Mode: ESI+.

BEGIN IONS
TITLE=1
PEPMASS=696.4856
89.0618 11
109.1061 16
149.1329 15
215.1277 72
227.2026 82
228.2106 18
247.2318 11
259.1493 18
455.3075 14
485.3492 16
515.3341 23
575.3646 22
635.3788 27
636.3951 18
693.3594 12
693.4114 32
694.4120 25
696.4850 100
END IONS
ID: Best ion formula, uncertain: C35H70NO12+. A better scan would help confirm this. RT = 7.0 min

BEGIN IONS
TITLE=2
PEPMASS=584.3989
89.0602 10 C4H9O2+
103.0381 6 C4H7O3+
121.0639 5 C8H9O+
133.0869 12
221.1372 4 C10H21O5+
227.2001 100 C14H27O2+
228.2039 16
567.3755 6 C28H55O11+ loss of NH3
584.3983 31 precursor
END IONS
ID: [M+NH4]+ of C28H54O11; a weak lead is CCCCCCCCCCCC(=O)OCCOCCOCCOCCOCCOCCOCCOCC(=O)O or something close to it. Likely class: Carboxylic acids and derivatives. RT = 6.3 min.
Chance of each structure for C28H54O11 [M+NH4]+: CCCCCCCCCCCC(=O)OCCOCCOCCOCCOCCOCCOCCOCC(=O)O, p=0.50; CCCCCCCCCCCC(=O)OCCOC(=O)COCCOCCOCCOCCOCCOCCO (in silico), p=0.04; not listed, p=0.46

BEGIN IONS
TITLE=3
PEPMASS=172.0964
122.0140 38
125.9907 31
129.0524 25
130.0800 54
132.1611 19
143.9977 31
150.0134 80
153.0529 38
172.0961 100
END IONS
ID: Best ion formula, uncertain: C8H14NO3+. This ion alone may not settle the call. Much of the strong signal is not assigned to this ion. RT = 0.6 min

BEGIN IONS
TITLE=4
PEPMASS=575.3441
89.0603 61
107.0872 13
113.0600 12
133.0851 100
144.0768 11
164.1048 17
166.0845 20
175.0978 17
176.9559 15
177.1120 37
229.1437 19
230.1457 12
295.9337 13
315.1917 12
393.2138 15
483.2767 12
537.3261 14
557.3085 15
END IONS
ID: Low-mass fragments fit 113.0600 C6H9O2+, 89.0603 C4H9O2+. Possible markers: 89.0603 (polyethylene glycol unit). RT = 4.1 min

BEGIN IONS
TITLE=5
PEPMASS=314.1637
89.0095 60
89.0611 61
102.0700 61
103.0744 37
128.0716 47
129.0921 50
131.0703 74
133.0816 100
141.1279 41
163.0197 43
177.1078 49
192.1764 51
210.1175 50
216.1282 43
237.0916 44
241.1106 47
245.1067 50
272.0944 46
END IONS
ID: Low-mass fragments fit 141.1279 C9H17O+. RT = 3.0 min

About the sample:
Organism: Homo sapiens
Mass spectrometer: maXis impact HD
Method: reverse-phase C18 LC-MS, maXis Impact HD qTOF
Extract: 90% ethanol-water
Material: stool (fecal swab)
Study: American Gut Phase 1 - Metabolomics
